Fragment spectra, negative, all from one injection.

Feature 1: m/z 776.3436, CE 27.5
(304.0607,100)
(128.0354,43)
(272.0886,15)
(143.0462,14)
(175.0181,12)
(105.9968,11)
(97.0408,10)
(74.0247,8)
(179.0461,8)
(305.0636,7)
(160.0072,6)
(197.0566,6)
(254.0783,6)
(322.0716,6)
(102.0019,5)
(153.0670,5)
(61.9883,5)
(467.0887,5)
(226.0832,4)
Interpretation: By mass alone: 153.0670 C7H9N2O2-, 143.0462 C5H7N2O3-, 128.0354 C5H6NO3-, 97.0408 C4H5N2O-, 74.0247 C2H4NO2-.

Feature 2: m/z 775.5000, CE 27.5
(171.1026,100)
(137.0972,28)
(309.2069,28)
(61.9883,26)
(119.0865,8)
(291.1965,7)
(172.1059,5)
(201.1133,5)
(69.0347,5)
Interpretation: By mass alone: 137.0972 C9H13O-, 119.0865 C9H11-.

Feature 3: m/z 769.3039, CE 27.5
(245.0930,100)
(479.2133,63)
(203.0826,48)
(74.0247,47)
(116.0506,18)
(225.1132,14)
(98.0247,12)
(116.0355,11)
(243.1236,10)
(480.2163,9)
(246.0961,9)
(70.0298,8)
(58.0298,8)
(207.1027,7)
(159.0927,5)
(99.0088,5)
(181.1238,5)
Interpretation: By mass alone: 116.0506 C8H6N-, 116.0355 C4H6NO3-, 98.0247 C4H4NO2-, 74.0247 C2H4NO2-, 70.0298 C3H4NO-, 58.0298 C2H4NO-.

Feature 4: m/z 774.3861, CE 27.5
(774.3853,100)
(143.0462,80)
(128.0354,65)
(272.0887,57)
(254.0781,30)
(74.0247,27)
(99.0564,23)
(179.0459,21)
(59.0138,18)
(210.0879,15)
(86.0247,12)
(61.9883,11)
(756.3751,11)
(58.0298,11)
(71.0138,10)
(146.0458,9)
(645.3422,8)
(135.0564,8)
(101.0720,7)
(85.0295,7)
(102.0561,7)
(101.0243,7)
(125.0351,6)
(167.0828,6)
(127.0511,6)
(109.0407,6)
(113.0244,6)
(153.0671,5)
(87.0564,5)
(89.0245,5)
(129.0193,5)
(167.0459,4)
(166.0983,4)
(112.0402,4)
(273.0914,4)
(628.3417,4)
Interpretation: By mass alone: 167.0828 C8H11N2O2-, 153.0671 C7H9N2O2-, 143.0462 C5H7N2O3-, 135.0564 C7H7N2O-, 128.0354 C5H6NO3-, 127.0511 C5H7N2O2-, 113.0244 C5H5O3-, 109.0407 C5H5N2O-, 102.0561 C4H8NO2-, 101.0720 C4H9N2O-, 101.0243 C4H5O3-, 99.0564 C4H7N2O-, 89.0245 C3H5O3-, 87.0564 C3H7N2O-, 86.0247 C3H4NO2-, 85.0295 C4H5O2-, 74.0247 C2H4NO2-, 71.0138 C3H3O2-, 59.0138 C2H3O2-, 58.0298 C2H4NO-.

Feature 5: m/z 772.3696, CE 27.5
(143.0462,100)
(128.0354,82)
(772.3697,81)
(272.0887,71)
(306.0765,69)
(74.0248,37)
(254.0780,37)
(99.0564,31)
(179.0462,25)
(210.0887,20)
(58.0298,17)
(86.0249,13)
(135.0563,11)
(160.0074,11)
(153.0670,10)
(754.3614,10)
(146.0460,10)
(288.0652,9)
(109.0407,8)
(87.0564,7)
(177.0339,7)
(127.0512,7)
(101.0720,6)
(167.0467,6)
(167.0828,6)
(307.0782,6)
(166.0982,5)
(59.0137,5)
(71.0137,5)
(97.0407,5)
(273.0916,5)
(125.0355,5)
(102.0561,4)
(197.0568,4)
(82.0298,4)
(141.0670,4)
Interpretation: Neutral losses: H2O to 754.3614. By mass alone: 167.0828 C8H11N2O2-, 153.0670 C7H9N2O2-, 143.0462 C5H7N2O3-, 135.0563 C7H7N2O-, 128.0354 C5H6NO3-, 127.0512 C5H7N2O2-, 109.0407 C5H5N2O-, 101.0720 C4H9N2O-, 99.0564 C4H7N2O-, 87.0564 C3H7N2O-, 86.0249 C3H4NO2-, 74.0248 C2H4NO2-, 58.0298 C2H4NO-.

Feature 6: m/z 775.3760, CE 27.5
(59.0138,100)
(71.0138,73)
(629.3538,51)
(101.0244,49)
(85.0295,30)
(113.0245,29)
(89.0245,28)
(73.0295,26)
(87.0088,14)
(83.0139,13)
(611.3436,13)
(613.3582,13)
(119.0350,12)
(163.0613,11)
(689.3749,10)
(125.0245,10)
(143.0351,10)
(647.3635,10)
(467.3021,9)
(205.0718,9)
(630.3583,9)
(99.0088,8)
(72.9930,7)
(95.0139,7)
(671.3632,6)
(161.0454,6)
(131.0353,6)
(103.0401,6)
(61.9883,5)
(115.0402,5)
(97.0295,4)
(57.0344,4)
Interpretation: Best ion formula, uncertain: C37H59O17-. Confidence 0.85.
Peaks:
- m/z 611.3436 C32H51O11- loss of C5H8O6
- m/z 467.3021 C26H43O7-
- m/z 205.0718 C8H13O6-
- m/z 163.0613 C6H11O5-
- m/z 161.0454 C6H9O5-
- m/z 143.0351 C6H7O4-
- m/z 131.0353 C5H7O4-
- m/z 125.0245 C6H5O3-
- m/z 119.0350 C4H7O4-
- m/z 115.0402 C5H7O3-
- m/z 113.0245 C5H5O3-
- m/z 103.0401 C4H7O3-
- m/z 101.0244 C4H5O3-
- m/z 99.0088 C4H3O3-
- m/z 97.0295 C5H5O2-
- m/z 95.0139 C5H3O2-
- m/z 89.0245 C3H5O3-
- m/z 87.0088 C3H3O3-
- m/z 85.0295 C4H5O2-
- m/z 83.0139 C4H3O2-
- m/z 73.0295 C3H5O2-
- m/z 72.9930 C2HO3-
- m/z 71.0138 C3H3O2-
- m/z 59.0138 C2H3O2-
- m/z 57.0344 C3H5O-

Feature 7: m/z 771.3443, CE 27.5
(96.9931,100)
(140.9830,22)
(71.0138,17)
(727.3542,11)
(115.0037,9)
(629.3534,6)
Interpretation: Ion C37H55O17-, likely [M-H]- of C37H56O17; structure open. Confidence 0.74.
Peaks:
- m/z 727.3542 C36H55O15- loss of CO2
- m/z 115.0037 C4H3O4-
- m/z 96.9931 C4HO3-
- m/z 71.0138 C3H3O2-

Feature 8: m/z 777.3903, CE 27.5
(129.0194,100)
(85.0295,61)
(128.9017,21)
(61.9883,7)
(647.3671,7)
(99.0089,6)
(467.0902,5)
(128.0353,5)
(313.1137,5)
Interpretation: Best ion formula, uncertain: C37H61O17-. Confidence 0.70.
Peaks:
- m/z 647.3671 C32H55O13- loss of C5H6O4
- m/z 129.0194 C5H5O4-
- m/z 99.0089 C4H3O3-
- m/z 85.0295 C4H5O2-

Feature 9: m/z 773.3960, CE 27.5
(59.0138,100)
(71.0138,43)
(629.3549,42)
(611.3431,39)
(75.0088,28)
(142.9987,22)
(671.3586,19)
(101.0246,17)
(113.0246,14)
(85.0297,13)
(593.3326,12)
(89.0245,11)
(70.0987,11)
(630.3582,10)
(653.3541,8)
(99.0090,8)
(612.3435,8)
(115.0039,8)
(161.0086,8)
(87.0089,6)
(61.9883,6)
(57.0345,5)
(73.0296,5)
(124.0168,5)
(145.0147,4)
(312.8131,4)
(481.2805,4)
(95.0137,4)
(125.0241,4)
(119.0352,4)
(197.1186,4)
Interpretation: Ion C38H61O16-, likely [M-H]- of C38H62O16; structure open. Confidence 0.90.
Peaks:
- m/z 653.3541 C34H53O12- loss of C4H8O4
- m/z 629.3549 C32H53O12- loss of C6H8O4
- m/z 481.2805 C26H41O8-
- m/z 197.1186 C11H17O3-
- m/z 145.0147 C5H5O5-
- m/z 142.9987 C5H3O5-
- m/z 125.0241 C6H5O3-
- m/z 119.0352 C4H7O4-
- m/z 115.0039 C4H3O4-
- m/z 113.0246 C5H5O3-
- m/z 101.0246 C4H5O3-
- m/z 99.0090 C4H3O3-
- m/z 95.0137 C5H3O2-
- m/z 89.0245 C3H5O3-
- m/z 87.0089 C3H3O3-
- m/z 85.0297 C4H5O2-
- m/z 75.0088 C2H3O3-
- m/z 73.0296 C3H5O2-
- m/z 71.0138 C3H3O2-
- m/z 59.0138 C2H3O2-
- m/z 57.0345 C3H5O-

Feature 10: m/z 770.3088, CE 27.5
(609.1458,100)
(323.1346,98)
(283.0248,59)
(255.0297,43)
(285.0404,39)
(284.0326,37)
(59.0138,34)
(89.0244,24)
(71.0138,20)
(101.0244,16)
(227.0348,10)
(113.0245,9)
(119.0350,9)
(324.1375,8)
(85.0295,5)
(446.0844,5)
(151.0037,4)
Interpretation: By mass alone: 113.0245 C5H5O3-, 101.0244 C4H5O3-, 89.0244 C3H5O3-, 85.0295 C4H5O2-, 71.0138 C3H3O2-, 59.0138 C2H3O2-.

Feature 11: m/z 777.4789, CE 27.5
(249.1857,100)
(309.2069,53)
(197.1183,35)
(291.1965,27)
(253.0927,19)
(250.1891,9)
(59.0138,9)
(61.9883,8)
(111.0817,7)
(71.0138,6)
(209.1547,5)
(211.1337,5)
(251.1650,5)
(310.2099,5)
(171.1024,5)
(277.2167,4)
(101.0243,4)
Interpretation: By mass alone: 111.0817 C7H11O-, 71.0138 C3H3O2-, 59.0138 C2H3O2-.

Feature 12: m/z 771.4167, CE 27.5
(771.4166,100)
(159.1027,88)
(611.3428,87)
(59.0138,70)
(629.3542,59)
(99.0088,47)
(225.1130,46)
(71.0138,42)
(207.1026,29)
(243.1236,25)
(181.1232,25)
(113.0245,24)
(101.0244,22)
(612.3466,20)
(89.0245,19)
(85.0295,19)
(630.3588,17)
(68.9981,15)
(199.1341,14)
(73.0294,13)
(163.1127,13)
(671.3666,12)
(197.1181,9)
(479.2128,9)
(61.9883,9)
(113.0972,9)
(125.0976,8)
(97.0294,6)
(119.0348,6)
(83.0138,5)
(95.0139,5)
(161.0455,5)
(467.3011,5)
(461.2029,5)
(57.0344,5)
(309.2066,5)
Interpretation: Best ion formula, uncertain: C39H63O15-. Confidence 0.59.
Peaks:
- m/z 771.4166 C39H63O15- (precursor)
- m/z 671.3666 C34H55O13- loss of C5H8O2
- m/z 629.3542 C32H53O12- loss of C7H10O3
- m/z 461.2029 C21H33O11-
- m/z 243.1236 C12H19O5-
- m/z 225.1130 C12H17O4-
- m/z 207.1026 C12H15O3-
- m/z 199.1341 C11H19O3-
- m/z 197.1181 C11H17O3-
- m/z 181.1232 C11H17O2-
- m/z 163.1127 C11H15O-
- m/z 161.0455 C6H9O5-
- m/z 159.1027 C8H15O3-
- m/z 125.0976 C8H13O-
- m/z 119.0348 C4H7O4-
- m/z 113.0972 C7H13O-
- m/z 113.0245 C5H5O3-
- m/z 101.0244 C4H5O3-
- m/z 99.0088 C4H3O3-
- m/z 97.0294 C5H5O2-
- m/z 95.0139 C5H3O2-
- m/z 89.0245 C3H5O3-
- m/z 85.0295 C4H5O2-
- m/z 83.0138 C4H3O2-
- m/z 73.0294 C3H5O2-
- m/z 71.0138 C3H3O2-
- m/z 68.9981 C3HO2-
- m/z 59.0138 C2H3O2-
- m/z 57.0344 C3H5O-

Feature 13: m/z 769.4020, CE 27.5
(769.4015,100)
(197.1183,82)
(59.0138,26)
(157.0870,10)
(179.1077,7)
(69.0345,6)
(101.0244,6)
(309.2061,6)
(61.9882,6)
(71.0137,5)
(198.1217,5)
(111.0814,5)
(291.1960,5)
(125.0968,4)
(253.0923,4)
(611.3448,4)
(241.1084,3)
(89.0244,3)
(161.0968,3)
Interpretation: By mass alone: 157.0870 C8H13O3-, 101.0244 C4H5O3-, 71.0137 C3H3O2-, 69.0345 C4H5O-, 59.0138 C2H3O2-.

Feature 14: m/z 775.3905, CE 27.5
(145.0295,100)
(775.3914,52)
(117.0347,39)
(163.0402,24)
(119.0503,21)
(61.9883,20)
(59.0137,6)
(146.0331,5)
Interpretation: Best ion formula, uncertain: C41H59O14-. Confidence 0.81.
Peaks:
- m/z 775.3914 C41H59O14- (precursor)
- m/z 163.0402 C9H7O3-
- m/z 145.0295 C9H5O2-
- m/z 119.0503 C8H7O-
- m/z 117.0347 C8H5O-
- m/z 59.0137 C2H3O2-

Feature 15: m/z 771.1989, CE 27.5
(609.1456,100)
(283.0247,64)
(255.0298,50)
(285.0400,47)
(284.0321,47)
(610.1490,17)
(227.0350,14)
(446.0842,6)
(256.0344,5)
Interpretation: The ion is C33H39O21-.

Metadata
Source given for the study: Lycium chinense
Acquired on: Q Exactive
Title: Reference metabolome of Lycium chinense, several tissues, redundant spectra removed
